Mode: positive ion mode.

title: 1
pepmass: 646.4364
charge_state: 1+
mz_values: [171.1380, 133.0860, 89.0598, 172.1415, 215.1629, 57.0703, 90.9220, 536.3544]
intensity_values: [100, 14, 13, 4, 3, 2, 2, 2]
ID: [M+NH4]+ of C30H60O13, probably CCCCCCCC(=O)OCCOCCOCCOCCOCCOCCOCCOCCOCCOCCOCCO. Class: Fatty Acyls. Confidence 0.72. It comes off at 318 s.
Structure candidates for C30H60O13 [M+NH4]+, most likely first: CCCCCCCC(=O)OCCOCCOCCOCCOCCOCCOCCOCCOCCOCCOCCO (0.72); CCCCC(CC)C(=O)OCCOCCOCCOCCOCCOCCOCCOCCOCCOCCOCCO (0.07); something else (0.21)
Peaks: 171.1380 = C10H19O2+ from *CCOC(=O)CCCCCCC; 133.0860 = C6H13O3+ from *CCOCCOCCO; 89.0598 = C4H9O2+ from *CCOCCO

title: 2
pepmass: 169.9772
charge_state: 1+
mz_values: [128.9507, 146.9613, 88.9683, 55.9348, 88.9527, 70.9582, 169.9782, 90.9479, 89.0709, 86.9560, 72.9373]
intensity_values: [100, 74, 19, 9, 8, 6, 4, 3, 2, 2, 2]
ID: Likely inorganic or metal-containing ion. Confidence 0.80. It comes off at 319 s.

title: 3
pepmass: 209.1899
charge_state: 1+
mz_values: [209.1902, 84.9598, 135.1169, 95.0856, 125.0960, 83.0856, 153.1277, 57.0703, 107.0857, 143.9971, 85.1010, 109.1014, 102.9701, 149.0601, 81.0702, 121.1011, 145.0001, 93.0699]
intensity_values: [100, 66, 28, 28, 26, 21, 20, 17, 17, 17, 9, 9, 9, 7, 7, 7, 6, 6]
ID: Ion formula C14H25O+; adduct and structure open. Confidence 1.00. It comes off at 319 s.
Structure candidates for C14H26O2 [M+H-H2O]+, most likely first: 2,4,7,9-Tetramethyl-5-decyne-4,7-diol, CC(C)CC(C)(O)C#CC(C)(O)CC(C)C (0.30); something else (0.70)
Peaks: 209.1902 = precursor; 153.1277 = C10H17O+; 135.1169 = C10H15+; 125.0960 = C8H13O+; 121.1011 = C9H13+; 109.1014 = C8H13+; 107.0857 = C8H11+; 95.0856 = C7H11+; 93.0699 = C7H9+; 85.1010 = C6H13+; 83.0856 = C6H11+; 81.0702 = C6H9+; 57.0703 = C4H9+

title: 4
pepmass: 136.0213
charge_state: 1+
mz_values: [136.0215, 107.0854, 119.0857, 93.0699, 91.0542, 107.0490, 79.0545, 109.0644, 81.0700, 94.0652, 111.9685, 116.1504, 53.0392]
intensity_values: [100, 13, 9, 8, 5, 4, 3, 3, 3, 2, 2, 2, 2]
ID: Likely inorganic or metal-containing ion. A better scan would help confirm this. Confidence 0.78. It comes off at 321 s.

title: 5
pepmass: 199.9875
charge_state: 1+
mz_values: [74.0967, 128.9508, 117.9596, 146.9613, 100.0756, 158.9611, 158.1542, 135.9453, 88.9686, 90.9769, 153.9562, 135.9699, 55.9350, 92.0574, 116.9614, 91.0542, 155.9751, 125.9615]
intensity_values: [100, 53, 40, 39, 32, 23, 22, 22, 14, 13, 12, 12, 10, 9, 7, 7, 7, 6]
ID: Likely inorganic or metal-containing ion. Confidence 0.80. It comes off at 322 s.

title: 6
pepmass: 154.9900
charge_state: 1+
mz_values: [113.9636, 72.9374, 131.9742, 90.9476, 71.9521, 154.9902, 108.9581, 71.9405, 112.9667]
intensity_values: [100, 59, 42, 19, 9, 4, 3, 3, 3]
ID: Likely inorganic or metal-containing ion. Confidence 0.80. It comes off at 323 s.

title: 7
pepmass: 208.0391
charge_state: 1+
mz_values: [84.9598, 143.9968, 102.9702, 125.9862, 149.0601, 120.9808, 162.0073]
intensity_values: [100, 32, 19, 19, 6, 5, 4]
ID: Likely calcium adduct ion: CaC7H10N3O2+. Confidence 0.80. It comes off at 323 s.

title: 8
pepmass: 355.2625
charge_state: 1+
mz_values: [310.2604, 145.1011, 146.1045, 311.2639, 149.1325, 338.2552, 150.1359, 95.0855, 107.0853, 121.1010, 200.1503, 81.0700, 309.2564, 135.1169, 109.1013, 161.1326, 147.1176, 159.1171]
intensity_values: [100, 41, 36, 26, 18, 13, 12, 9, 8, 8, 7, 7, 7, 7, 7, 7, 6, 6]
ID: Best ion formula, uncertain: C24H35O2+. Much of the strong signal is not assigned to this ion. It comes off at 326 s.

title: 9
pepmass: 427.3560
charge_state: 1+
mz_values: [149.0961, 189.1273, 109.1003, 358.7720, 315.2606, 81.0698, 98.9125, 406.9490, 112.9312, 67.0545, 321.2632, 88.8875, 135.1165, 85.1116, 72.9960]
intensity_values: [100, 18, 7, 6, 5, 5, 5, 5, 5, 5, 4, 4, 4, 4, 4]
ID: Ion formula C29H47O2+; adduct and structure open. A better scan would help confirm this. Confidence 0.97. It comes off at 330 s.
Peaks: 189.1273 = C13H17O+; 149.0961 = C10H13O+; 135.1165 = C10H15+; 109.1003 = C8H13+; 81.0698 = C6H9+; 67.0545 = C5H7+

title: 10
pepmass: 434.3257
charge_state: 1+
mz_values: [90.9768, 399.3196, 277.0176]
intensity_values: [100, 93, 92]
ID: Best ion formula, uncertain: C26H44NO4+. It comes off at 330 s.

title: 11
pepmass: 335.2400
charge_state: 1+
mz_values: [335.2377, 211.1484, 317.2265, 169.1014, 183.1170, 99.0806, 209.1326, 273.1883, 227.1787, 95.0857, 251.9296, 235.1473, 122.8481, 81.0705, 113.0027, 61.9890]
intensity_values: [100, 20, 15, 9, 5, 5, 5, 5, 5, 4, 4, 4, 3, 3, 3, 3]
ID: Fragments with one fitting formula: 99.0806 C6H11O+, 95.0857 C7H11+, 81.0705 C6H9+. It comes off at 331 s.

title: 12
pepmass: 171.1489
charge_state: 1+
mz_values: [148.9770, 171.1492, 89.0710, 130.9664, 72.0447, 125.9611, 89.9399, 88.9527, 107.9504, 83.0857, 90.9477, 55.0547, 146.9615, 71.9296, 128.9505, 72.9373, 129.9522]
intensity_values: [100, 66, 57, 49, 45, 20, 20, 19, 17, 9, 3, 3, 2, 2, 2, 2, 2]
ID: Best ion formula, uncertain: C9H19N2O+. Much of the strong signal is not assigned to this ion. It comes off at 331 s.

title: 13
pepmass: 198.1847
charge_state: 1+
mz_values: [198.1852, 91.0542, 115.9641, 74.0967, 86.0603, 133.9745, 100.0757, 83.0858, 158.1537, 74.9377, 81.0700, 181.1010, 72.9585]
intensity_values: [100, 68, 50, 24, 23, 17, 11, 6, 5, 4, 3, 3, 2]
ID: Best ion formula, uncertain: C12H24NO+. Confidence 0.90. It comes off at 331 s.
Peaks: 198.1852 = precursor; 158.1537 = C9H20NO+; 100.0757 = C5H10NO+; 91.0542 = C7H7+; 86.0603 = C4H8NO+; 83.0858 = C6H11+; 81.0700 = C6H9+; 74.0967 = C4H12N+

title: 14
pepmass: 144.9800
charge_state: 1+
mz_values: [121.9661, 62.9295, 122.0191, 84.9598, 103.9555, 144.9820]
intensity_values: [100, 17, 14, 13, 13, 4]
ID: Likely inorganic or metal-containing ion. Confidence 0.80. It comes off at 332 s.

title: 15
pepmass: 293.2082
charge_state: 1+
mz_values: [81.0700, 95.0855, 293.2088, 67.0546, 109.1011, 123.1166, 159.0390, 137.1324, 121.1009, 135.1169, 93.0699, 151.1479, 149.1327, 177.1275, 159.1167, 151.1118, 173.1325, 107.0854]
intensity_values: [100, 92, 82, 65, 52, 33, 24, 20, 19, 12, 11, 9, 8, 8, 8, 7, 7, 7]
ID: Fragments with one fitting formula: 151.1479 C11H19+, 137.1324 C10H17+, 123.1166 C9H15+, 109.1011 C8H13+, 95.0855 C7H11+, 93.0699 C7H9+, 81.0700 C6H9+, 67.0546 C5H7+. It comes off at 333 s.

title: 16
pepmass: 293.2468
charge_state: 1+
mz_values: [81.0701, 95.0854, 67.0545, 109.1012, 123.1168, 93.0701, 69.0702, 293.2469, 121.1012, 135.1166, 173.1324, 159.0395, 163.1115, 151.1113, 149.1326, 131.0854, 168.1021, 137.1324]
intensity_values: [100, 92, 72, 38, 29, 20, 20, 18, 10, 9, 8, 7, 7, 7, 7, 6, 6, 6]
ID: A weak lead: FA 18:3 methyl ester, C19H32O2, [M+H]+. Confidence 0.57. It comes off at 334 s.
Peaks: 293.2469 = precursor; 163.1115 = C11H15O+; 151.1113 = C10H15O+; 149.1326 = C11H17+; 137.1324 = C10H17+; 135.1166 = C10H15+; 131.0854 = C10H11+; 123.1168 = C9H15+; 121.1012 = C9H13+; 109.1012 = C8H13+; 95.0854 = C7H11+; 93.0701 = C7H9+; 81.0701 = C6H9+; 69.0702 = C5H9+; 67.0545 = C5H7+

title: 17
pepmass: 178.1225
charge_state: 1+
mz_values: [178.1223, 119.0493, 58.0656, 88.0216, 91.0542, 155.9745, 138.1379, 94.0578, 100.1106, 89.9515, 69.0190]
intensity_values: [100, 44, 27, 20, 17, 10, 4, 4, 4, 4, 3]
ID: Ion formula C11H16NO+; adduct and structure open. A better scan would help confirm this. Confidence 0.98. It comes off at 340 s.
Structure candidates for C11H16NO [M]+, most likely first: trimethyl(phenacyl)azanium, C[N+](C)(C)CC(=O)c1ccccc1 (0.20); (3-formylphenyl)methyl-trimethylazanium, C[N+](C)(C)Cc1cccc(C=O)c1 (0.16); (2-formylphenyl)methyl-trimethylazanium, C[N+](C)(C)Cc1ccccc1C=O (0.15); (4-formylphenyl)methyl-trimethylazanium, C[N+](C)(C)Cc1ccc(C=O)cc1 (0.03); something else (0.46)
Peaks: 178.1223 = precursor; 119.0493 = C8H7O+; 91.0542 = C7H7+; 58.0656 = C3H8N+

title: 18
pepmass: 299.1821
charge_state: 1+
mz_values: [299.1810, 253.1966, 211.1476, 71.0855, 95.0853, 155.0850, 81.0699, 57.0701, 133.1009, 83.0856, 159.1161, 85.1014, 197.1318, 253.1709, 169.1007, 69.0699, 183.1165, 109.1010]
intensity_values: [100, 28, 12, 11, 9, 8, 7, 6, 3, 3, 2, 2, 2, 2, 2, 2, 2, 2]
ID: Fragments with one fitting formula: 169.1007 C13H13+, 155.0850 C12H11+, 133.1009 C10H13+, 109.1010 C8H13+, 95.0853 C7H11+, 85.1014 C6H13+, 83.0856 C6H11+, 81.0699 C6H9+, 71.0855 C5H11+, 69.0699 C5H9+, 57.0701 C4H9+. It comes off at 340 s.

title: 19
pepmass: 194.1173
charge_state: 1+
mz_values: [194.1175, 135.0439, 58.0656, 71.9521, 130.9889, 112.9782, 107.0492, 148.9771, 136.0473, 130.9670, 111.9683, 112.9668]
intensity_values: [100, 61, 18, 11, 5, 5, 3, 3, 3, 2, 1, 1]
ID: Ion C11H16NO2+, likely [M]+ of C11H16NO2; structure open. Confidence 0.80. It comes off at 342 s.
Structure candidates for C11H16NO2 [M]+, most likely first: (4-carboxyphenyl)methyl-trimethylazanium, C[N+](C)(C)Cc1ccc(C(=O)O)cc1 (0.48); (3-carboxyphenyl)methyl-trimethylazanium, C[N+](C)(C)Cc1cccc(C(=O)O)c1 (0.03); something else (0.49)
Peaks: 194.1175 = precursor; 135.0439 = C8H7O2+; 107.0492 = C7H7O+; 58.0656 = C3H8N+

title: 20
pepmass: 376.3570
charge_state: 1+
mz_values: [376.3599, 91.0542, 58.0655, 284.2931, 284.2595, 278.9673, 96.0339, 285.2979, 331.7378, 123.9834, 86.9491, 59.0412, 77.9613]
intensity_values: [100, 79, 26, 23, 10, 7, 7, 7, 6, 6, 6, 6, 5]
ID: Fragments with one fitting formula: 91.0542 C7H7+, 58.0655 C3H8N+. Commonly read as 91.0542 (benzyl or tropylium), though other structures fit. Tentative formulas, best first: C25H46NO+ (score 0.48, explains 33%). It comes off at 342 s.

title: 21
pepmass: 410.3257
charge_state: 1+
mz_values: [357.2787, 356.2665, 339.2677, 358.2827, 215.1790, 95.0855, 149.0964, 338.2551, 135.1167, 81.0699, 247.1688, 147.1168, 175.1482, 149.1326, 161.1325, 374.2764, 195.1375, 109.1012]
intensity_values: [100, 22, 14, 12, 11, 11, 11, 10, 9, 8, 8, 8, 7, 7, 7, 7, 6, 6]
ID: Likely Deoxycholic acid, CC(CCC(=O)O)C1CCC2C3CCC4CC(O)CCC4(C)C3CC(O)C12C or a close isomer (C24H40O4, [M+NH4]+). Class: Steroids and steroid derivatives. Confidence 0.83. It comes off at 345 s.
Structure candidates for C24H40O4 [M+NH4]+, most likely first: Deoxycholic acid, CC(CCC(=O)O)C1CCC2C3CCC4CC(O)CCC4(C)C3CC(O)C12C (0.35); Hyodeoxycholic acid, CC(CCC(=O)O)C1CCC2C3CC(O)C4CC(O)CCC4(C)C3CCC12C (0.08); ChenoDeoxyCholic acid, CC(CCC(=O)O)C1CCC2C3C(O)CC4CC(O)CCC4(C)C3CCC12C (0.08); CC(CCC(=O)O)C1CCC2C3CCC4CC(O)CCC4(C)C3C(O)CC12C (0.04); 11beta,12beta-Dihydroxy-5beta-cholan-24-oic Acid, CC(CCC(=O)O)C1CCC2C3CCC4CCCCC4(C)C3C(O)C(O)C12C (0.04); something else (0.41)
Peaks: 357.2787 = C24H37O2+; 339.2677 = C24H35O+; 215.1790 = C16H23+; 195.1375 = C12H19O2+; 175.1482 = C13H19+; 161.1325 = C12H17+; 149.1326 = C11H17+; 149.0964 = C10H13O+; 147.1168 = C11H15+; 135.1167 = C10H15+; 109.1012 = C8H13+; 95.0855 = C7H11+; 81.0699 = C6H9+

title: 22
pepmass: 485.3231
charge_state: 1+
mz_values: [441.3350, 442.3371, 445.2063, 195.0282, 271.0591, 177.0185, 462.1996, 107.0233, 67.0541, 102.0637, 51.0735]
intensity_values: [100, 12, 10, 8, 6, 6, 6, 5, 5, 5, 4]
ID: Best ion formula, uncertain: C28H46NaO5+. Another ion of the same compound would help confirm this. Confidence 0.54. It comes off at 347 s.
Peaks: 441.3350 = C27H46NaO3+; 195.0282 = C9H7O5+; 177.0185 = C9H5O4+; 67.0541 = C5H7+

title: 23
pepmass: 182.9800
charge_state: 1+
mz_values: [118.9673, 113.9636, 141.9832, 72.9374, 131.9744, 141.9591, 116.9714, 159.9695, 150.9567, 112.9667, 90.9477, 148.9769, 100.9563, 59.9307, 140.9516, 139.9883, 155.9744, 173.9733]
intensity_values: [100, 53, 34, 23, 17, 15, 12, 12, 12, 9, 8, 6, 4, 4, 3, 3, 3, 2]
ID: Likely inorganic or metal-containing ion. Confidence 0.80. It comes off at 348 s.

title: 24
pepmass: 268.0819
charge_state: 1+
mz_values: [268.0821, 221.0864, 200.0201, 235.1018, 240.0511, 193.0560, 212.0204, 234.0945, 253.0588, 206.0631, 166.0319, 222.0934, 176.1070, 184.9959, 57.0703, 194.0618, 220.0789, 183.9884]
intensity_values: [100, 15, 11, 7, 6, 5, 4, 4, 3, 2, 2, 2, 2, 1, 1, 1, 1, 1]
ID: Neutral losses: C2H4 to 240.0511, H2S to 234.0945, C4H8 to 212.0204, C5H8 to 200.0201. Tentative formulas, best first: C13H18NOS2+ (score 0.89, explains 89%). The first would be C13H17NOS2 as [M+H]+. If C13H18NOS2+: peaks explained: 240.0511 C11H14NOS2+, 234.0945 C13H16NOS+, 220.0789 C12H14NOS+, 212.0204 C9H10NOS2+, 206.0631 C11H12NOS+, 200.0201 C8H10NOS2+, 183.9884 C7H6NOS2+, 176.1070 C11H14NO+, 166.0319 C8H8NOS+, 57.0703 C4H9+. It comes off at 351 s.

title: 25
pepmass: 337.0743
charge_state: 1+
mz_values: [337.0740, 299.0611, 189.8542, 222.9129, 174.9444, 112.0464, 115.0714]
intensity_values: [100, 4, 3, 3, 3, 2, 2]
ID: Likely siloxane background ion. A better scan would help confirm this. Confidence 0.93. It comes off at 353 s.

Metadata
Source: Rattus norvegicus
Acquired on: Q Exactive
Preparation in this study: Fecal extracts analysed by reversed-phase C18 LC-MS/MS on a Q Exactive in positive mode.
Material: feces
Treatment: prebiotic diet
Setting: chronic disruption of rhythms
Dataset: ONR Primary - Rat - fecal
Tags: ONR, Stool, metabolomics, sleep, GNPS
MassIVE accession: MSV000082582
